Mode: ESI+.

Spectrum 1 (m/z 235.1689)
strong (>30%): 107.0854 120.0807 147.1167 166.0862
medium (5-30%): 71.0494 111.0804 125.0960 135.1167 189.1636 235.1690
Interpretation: Neutral losses: CH2O2 to 189.1636. Small ions: 147.1167 C11H15+, 135.1167 C10H15+, 125.0960 C8H13O+, 111.0804 C7H11O+, 107.0854 C8H11+, 71.0494 C4H7O+. No formula scored well. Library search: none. RT 213 s.

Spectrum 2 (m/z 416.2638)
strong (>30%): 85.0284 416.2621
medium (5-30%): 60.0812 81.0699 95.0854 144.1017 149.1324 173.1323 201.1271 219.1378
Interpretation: Likely formula C21H37NO7 ([M+H]+, ion C21H38NO7+). Class: Fatty Acyls. RT 214 s.
Assigned peaks: 60.0812 C3H10N+; 81.0699 C6H9+; 85.0284 C4H5O2+; 95.0854 C7H11+; 144.1017 C7H14NO2+; 149.1324 C11H17+; 173.1323 C13H17+; 201.1271 C14H17O+; 219.1378 C14H19O2+; 416.2621 precursor

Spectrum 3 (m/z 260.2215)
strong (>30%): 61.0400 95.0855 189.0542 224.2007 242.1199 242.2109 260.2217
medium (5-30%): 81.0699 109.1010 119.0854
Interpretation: Tentative composition C14H30NO3+. RT 214 s.
Assigned peaks: 81.0699 C6H9+; 95.0855 C7H11+; 109.1010 C8H13+; 119.0854 C9H11+; 224.2007 C14H26NO+ loss of 2 H2O; 242.2109 C14H28NO2+ loss of H2O; 260.2217 precursor

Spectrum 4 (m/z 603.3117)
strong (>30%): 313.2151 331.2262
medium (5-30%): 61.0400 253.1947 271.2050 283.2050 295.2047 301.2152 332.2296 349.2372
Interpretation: Ranked ion formulas (unconfirmed): C28H47N2O12+, score 0.21. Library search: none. RT 215 s.

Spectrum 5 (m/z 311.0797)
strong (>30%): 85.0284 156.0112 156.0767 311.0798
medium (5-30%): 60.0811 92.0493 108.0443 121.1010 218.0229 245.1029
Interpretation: [M+H]+ of C12H14N4O4S; best candidate, uncertain: Sulfadimethoxine, COc1cc(NS(=O)(=O)c2ccc(N)cc2)nc(OC)n1. Class: Benzene and substituted derivatives. RT 216 s.
Assigned peaks: 60.0811 C3H10N+; 85.0284 C4H5O2+; 92.0493 C6H6N+; 108.0443 C6H6NO+; 121.1010 C9H13+; 156.0112 C6H6NO2S+; 156.0767 C6H10N3O2+; 218.0229 C6H8N3O4S+ loss of C6H7N; 245.1029 C12H13N4O2+ loss of H2O2S; 311.0798 precursor
Ranked candidates for C12H14N4O4S [M+H]+: Sulfadimethoxine, COc1cc(NS(=O)(=O)c2ccc(N)cc2)nc(OC)n1 0.59; sulphamoprine, COc1cc(OC)nc(NS(=O)(=O)c2ccc(N)cc2)n1 0.15; Sulfadoxine, COc1ncnc(NS(=O)(=O)c2ccc(N)cc2)c1OC 0.10; something else 0.16

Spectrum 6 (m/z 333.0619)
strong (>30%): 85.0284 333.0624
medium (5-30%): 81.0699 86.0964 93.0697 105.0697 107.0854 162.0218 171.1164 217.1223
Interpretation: [M+Na]+ of C12H14N4O4S; best candidate, uncertain: Sulfadimethoxine, COc1cc(NS(=O)(=O)c2ccc(N)cc2)nc(OC)n1. Class: Benzene and substituted derivatives. Another ion of the same compound would help confirm this. RT 216 s.
Assigned peaks: 81.0699 C6H9+; 85.0284 C4H5O2+; 93.0697 C7H9+; 105.0697 C8H9+; 107.0854 C8H11+; 162.0218 C5H8NO3S+; 333.0624 precursor

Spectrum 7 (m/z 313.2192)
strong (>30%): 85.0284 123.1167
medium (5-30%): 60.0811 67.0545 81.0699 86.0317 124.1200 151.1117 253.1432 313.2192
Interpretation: Tentatively the lipid CAR 10:2 (C17H29NO4, [M+H]+). The selected precursor is its M+1 isotope peak. RT 217 s.

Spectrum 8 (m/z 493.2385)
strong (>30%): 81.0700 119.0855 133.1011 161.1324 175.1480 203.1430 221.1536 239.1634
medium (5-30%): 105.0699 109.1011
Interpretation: Ranked ion formulas (unconfirmed): C21H37N2O11+, score 0.55. If C21H37N2O11+: peaks explained: 239.1634 C14H23O3+, 221.1536 C14H21O2+, 203.1430 C14H19O+, 175.1480 C13H19+, 161.1324 C12H17+, 133.1011 C10H13+, 119.0855 C9H11+, 109.1011 C8H13+, 105.0699 C8H9+, 81.0700 C6H9+. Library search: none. RT 217 s.

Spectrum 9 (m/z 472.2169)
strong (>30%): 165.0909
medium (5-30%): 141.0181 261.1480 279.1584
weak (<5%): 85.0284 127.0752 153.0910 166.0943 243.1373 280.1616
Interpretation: Likely alpha-CEHC glucuronide, Cc1c(C)c2c(c(C)c1OC1OC(C(=O)O)C(O)C(O)C1O)CCC(C)(CCC(=O)O)O2 or a close isomer (C22H30O10, [M+NH4]+). Class: Organooxygen compounds. RT 218 s.
Assigned peaks: 141.0181 C6H5O4+; 165.0909 C10H13O2+; 261.1480 C16H21O3+; 279.1584 C16H23O4+
Ranked candidates for C22H30O10 [M+NH4]+: alpha-CEHC glucuronide, Cc1c(C)c2c(c(C)c1OC1OC(C(=O)O)C(O)C(O)C1O)CCC(C)(CCC(=O)O)O2 0.36; something else 0.64

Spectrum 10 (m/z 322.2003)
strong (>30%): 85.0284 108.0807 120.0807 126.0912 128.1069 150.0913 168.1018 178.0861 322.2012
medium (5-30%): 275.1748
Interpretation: Likely formula C18H27NO4 ([M+H]+, ion C18H28NO4+). RT 219 s.
Assigned peaks: 85.0284 C4H5O2+; 108.0807 C7H10N+; 120.0807 C8H10N+; 126.0912 C7H12NO+; 128.1069 C7H14NO+; 150.0913 C9H12NO+; 168.1018 C9H14NO2+; 178.0861 C10H12NO2+; 322.2012 precursor
Ranked candidates for C18H27NO4 [M+H]+: C[N+](C)(C)CC(CC(=O)[O-])OC(=O)CCCCc1ccccc1 (in silico) 0.08; CC(C)(C)c1ccc(C(=O)OC(CC(=O)[O-])C[N+](C)(C)C)cc1 (in silico) 0.03; something else 0.89

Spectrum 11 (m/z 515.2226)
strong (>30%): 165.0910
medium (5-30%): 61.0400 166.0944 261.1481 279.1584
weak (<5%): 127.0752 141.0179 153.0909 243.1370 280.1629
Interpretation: Ranked ion formulas (unconfirmed): C23H35N2O11+, score 0.35. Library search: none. RT 219 s.

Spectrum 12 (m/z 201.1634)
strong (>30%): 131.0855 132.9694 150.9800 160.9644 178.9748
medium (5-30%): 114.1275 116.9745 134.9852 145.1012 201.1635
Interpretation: The ion is C15H21+. Much of the strong signal is not assigned to this ion. RT 220 s.

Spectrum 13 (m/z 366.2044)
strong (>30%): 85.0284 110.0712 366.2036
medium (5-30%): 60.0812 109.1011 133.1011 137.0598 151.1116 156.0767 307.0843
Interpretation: Ranked ion formulas (unconfirmed): C15H32N3O5S+, score 0.72. If right, neutral C15H31N3O5S, [M+H]+. If C15H32N3O5S+: peaks explained: 156.0767 C6H10N3O2+, 151.1116 C10H15O+, 137.0598 C8H9O2+, 133.1011 C10H13+, 110.0712 C5H8N3+, 109.1011 C8H13+, 85.0284 C4H5O2+, 60.0812 C3H10N+. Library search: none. RT 220 s.

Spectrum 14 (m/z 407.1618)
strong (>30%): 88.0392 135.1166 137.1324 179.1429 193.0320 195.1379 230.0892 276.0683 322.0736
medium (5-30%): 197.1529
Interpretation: Tentative composition C20H27N2O5S+. RT 220 s.
Assigned peaks: 88.0392 C3H6NO2+; 135.1166 C10H15+; 137.1324 C10H17+; 179.1429 C12H19O+; 193.0320 C10H9O2S+; 195.1379 C12H19O2+; 197.1529 C12H21O2+; 230.0892 C9H14N2O5+•; 276.0683 C14H14NO3S+; 322.0736 C15H16NO5S+ loss of C5H11N

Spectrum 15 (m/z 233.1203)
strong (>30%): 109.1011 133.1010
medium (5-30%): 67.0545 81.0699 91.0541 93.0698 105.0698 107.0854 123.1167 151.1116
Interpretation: Ranked ion formulas (unconfirmed): C11H21O3S+, score 0.78. If C11H21O3S+: fragments: 151.1116 C10H15O+, 133.1010 C10H13+, 123.1167 C9H15+, 109.1011 C8H13+, 107.0854 C8H11+, 105.0698 C8H9+, 93.0698 C7H9+, 91.0541 C7H7+, 81.0699 C6H9+, 67.0545 C5H7+. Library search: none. RT 220 s.

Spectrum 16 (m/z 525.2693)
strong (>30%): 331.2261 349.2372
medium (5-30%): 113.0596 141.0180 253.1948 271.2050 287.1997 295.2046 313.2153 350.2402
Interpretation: Tentatively CC12CC(=O)C3C(CCC4CC(O)CCC43C)C1CCC2C(=O)COC1OC(C(=O)O)C(O)C(O)C1O or a related isomer (C27H40O10, [M+H]+). Class: Steroids and steroid derivatives. RT 221 s.
Assigned peaks: 113.0596 C6H9O2+; 141.0180 C6H5O4+; 253.1948 C19H25+; 271.2050 C19H27O+; 287.1997 C19H27O2+; 295.2046 C21H27O+; 313.2153 C21H29O2+; 331.2261 C21H31O3+; 349.2372 C21H33O4+
Ranked candidates for C27H40O10 [M+H]+: CC12CC(=O)C3C(CCC4CC(O)CCC43C)C1CCC2C(=O)COC1OC(C(=O)O)C(O)C(O)C1O 0.28; something else 0.72

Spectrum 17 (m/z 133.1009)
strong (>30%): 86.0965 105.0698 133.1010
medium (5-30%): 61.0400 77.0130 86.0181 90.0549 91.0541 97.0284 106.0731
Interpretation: Neutral losses: C2H4 to 105.0698, C3H6 to 91.0541. Small ions: 105.0698 C8H9+, 91.0541 C7H7+. Often a marker: 91.0541 (benzyl or tropylium); isomers are possible. No formula scored well. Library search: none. RT 221 s.

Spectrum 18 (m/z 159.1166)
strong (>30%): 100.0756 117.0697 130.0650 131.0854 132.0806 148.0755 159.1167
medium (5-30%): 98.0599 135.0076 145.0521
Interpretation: Neutral losses: C2H4 to 131.0854, C3H6 to 117.0697. Small ions: 131.0854 C10H11+, 117.0697 C9H9+. No formula scored well. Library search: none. RT 221 s.

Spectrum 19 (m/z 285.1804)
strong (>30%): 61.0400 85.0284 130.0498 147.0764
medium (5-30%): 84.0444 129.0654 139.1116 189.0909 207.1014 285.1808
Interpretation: Tentatively the lipid FA 9:1 amide of glutamine (C14H24N2O4, [M+H]+). RT 222 s.
Assigned peaks: 84.0444 C4H6NO+; 85.0284 C4H5O2+; 129.0654 C5H9N2O2+; 130.0498 C5H8NO3+; 139.1116 C9H15O+; 147.0764 C5H11N2O3+; 189.0909 C12H13O2+ loss of C2H12N2O2; 207.1014 C12H15O3+ loss of C2H10N2O; 285.1808 precursor

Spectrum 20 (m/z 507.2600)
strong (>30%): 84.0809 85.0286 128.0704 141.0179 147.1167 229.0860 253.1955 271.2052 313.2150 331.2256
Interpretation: Small ions: 147.1167 C11H15+, 85.0286 C4H5O2+, 84.0809 C5H10N+. Often a marker: 84.0809 (lysine or pipecolate immonium); isomers are possible. No formula scored well. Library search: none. RT 223 s.

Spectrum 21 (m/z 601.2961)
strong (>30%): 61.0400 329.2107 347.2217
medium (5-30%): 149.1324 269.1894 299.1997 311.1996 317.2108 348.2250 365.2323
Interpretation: Small ions: 149.1324 C11H17+. Ranked ion formulas (unconfirmed): C28H45N2O12+, score 0.26. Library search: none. RT 224 s.

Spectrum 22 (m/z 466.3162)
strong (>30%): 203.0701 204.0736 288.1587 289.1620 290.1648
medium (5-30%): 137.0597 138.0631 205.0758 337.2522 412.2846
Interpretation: The ion is C26H44NO6+. This scan alone may not settle the call. RT 224 s.

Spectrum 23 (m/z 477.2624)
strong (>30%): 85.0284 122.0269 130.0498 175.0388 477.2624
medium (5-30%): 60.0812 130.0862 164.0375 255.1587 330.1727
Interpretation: Likely formula C22H40N2O7S ([M+H]+, ion C22H41N2O7S+). RT 225 s.
Assigned peaks: 60.0812 C3H10N+; 85.0284 C4H5O2+; 122.0269 C3H8NO2S+; 130.0498 C5H8NO3+; 130.0862 C6H12NO2+; 164.0375 C5H10NO3S+; 175.0388 C10H7O3+; 255.1587 C14H23O4+; 330.1727 C16H28NO4S+; 477.2624 precursor

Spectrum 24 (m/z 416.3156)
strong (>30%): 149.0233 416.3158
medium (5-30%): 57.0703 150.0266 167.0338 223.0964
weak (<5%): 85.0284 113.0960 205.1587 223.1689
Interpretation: Small ions: 57.0703 C4H9+. Ranked ion formulas (unconfirmed): C26H42NO3+, score 0.42. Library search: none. RT 225 s.

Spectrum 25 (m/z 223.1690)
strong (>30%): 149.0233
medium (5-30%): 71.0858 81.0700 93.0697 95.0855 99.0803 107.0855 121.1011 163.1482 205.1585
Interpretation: The ion is C14H23O2+. Much of the strong signal is not assigned to this ion. RT 225 s.

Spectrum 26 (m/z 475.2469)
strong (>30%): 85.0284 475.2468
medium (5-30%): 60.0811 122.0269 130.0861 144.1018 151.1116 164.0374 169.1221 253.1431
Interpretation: Likely formula C22H38N2O7S ([M+H]+, ion C22H39N2O7S+). RT 226 s.
Assigned peaks: 60.0811 C3H10N+; 85.0284 C4H5O2+; 122.0269 C3H8NO2S+; 130.0861 C6H12NO2+; 144.1018 C7H14NO2+; 151.1116 C10H15O+; 164.0374 C5H10NO3S+; 169.1221 C10H17O2+; 253.1431 C14H21O4+; 475.2468 precursor
Ranked candidates for C22H38N2O7S [M+H]+: CCCCCC=CC(CC(=O)OC(CC(=O)[O-])C[N+](C)(C)C)SCC(NC(C)=O)C(=O)O (in silico) 0.15; something else 0.85

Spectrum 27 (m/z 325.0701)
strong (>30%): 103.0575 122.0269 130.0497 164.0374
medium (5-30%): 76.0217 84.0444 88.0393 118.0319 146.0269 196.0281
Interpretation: [M+H]+ of C11H20N2O3S3; best candidate, uncertain: CSCCCCNC(=S)SCC(NC(C)=O)C(=O)O. Class: Carboxylic acids and derivatives. RT 227 s.
Assigned peaks: 76.0217 C2H6NS+; 84.0444 C4H6NO+; 88.0393 C3H6NO2+; 103.0575 C5H11S+; 118.0319 C4H8NOS+; 122.0269 C3H8NO2S+; 130.0497 C5H8NO3+; 146.0269 C5H8NO2S+; 164.0374 C5H10NO3S+; 196.0281 C6H14NS3+
Ranked candidates for C11H20N2O3S3 [M+H]+: CSCCCCNC(=S)SCC(NC(C)=O)C(=O)O 0.64; something else 0.36

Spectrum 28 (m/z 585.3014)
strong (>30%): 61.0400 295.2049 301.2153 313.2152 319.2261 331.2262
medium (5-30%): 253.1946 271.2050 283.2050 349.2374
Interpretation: Ranked ion formulas (unconfirmed): C28H45N2O11+, score 0.24. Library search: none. RT 227 s.

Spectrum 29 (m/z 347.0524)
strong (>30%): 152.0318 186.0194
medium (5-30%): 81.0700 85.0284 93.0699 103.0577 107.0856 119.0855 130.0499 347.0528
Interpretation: [M+Na]+ of C11H20N2O3S3; best candidate, uncertain: CSCCCCNC(=S)SCC(NC(C)=O)C(=O)O. RT 227 s.
Assigned peaks: 81.0700 C6H9+; 85.0284 C4H5O2+; 93.0699 C7H9+; 103.0577 C5H11S+; 107.0856 C8H11+; 119.0855 C9H11+; 130.0499 C5H8NO3+; 152.0318 C5H7NNaO3+; 347.0528 precursor
Ranked candidates for C11H20N2O3S3 [M+Na]+: CSCCCCNC(=S)SCC(NC(C)=O)C(=O)O 0.51; something else 0.49

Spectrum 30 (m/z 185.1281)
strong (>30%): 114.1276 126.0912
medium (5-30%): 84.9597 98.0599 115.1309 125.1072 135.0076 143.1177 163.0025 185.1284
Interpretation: Likely formula C9H16N2O2 ([M+H]+, ion C9H17N2O2+). RT 227 s.
Assigned peaks: 98.0599 C5H8NO+ loss of C4H9NO; 114.1276 C7H16N+ loss of C2HNO2; 125.1072 C7H13N2+ loss of C2H4O2; 126.0912 C7H12NO+ loss of C2H5NO; 143.1177 C7H15N2O+ loss of C2H2O; 185.1284 precursor
Ranked candidates for C9H16N2O2 [M+H]+: N-[3-(2-oxopyrrolidin-1-yl)propyl]acetamide, CC(=O)NCCCN1CCCC1=O 0.19; something else 0.81

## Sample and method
Source: Homo sapiens
MS platform: Q Exactive
Preparation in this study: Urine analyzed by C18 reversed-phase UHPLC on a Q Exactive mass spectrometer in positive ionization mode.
Method: C18 RP-UHPLC positive mode, Q Exactive
Clinical group: healthy
Material: urine
Study: SEED Grants - - Urine
Keywords: GNPS, Urine, SEED Grants, Metabolomics
MassIVE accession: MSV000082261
